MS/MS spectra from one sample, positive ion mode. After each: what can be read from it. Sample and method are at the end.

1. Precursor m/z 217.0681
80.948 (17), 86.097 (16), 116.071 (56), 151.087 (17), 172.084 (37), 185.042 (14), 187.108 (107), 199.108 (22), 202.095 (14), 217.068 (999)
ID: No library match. Formula: undetermined. Mass differences fit CH4O to 185.042. It comes off at 0.6 min.

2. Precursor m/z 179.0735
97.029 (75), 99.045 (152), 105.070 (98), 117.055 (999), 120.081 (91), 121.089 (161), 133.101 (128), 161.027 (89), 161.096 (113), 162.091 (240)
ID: Best ion formula, uncertain: C7H15O3S+. It comes off at 0.6 min.
Peak formulas, by exact mass: 117.055 C5H9O3+ (C2H6S lost); 99.045 C5H7O2+ (C2H8OS lost); 97.029 C5H5O2+ (C2H10OS lost)
Possible structures for C7H15O3S [M]+ (probability): (4-carboxy-3-hydroxybutyl)-dimethylsulfanium, C[S+](C)CCC(O)CC(=O)O, p=0.06; COC(=O)CC(O)C[S+](C)C (in silico), p=0.06; not listed, p=0.88

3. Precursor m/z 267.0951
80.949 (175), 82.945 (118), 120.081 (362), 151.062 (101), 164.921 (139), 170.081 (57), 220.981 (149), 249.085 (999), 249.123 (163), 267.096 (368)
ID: Likely Palythine, COC1=C(NCC(=O)O)CC(O)(CO)CC1=N (C10H16N2O5, [M+Na]+). Class: Carboxylic acids and derivatives. This ion alone may not settle the call. It comes off at 0.7 min.
Peak formulas, by exact mass: 267.096 C10H16N2NaO5+ (precursor); 249.085 C10H14N2NaO4+ (H2O lost); 170.081 C8H12NO3+ (piece *C1=C(OC)C(=N)CC(O)(CO)C1); 120.081 C8H10N+

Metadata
Source given for the study: environmental samples
Instrument: Q Exactive
Study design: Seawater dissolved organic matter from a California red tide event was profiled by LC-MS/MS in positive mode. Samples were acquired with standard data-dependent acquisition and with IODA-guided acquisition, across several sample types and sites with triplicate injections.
Method: DDA acquisition, positive mode
Material: seawater dissolved organic matter
Project: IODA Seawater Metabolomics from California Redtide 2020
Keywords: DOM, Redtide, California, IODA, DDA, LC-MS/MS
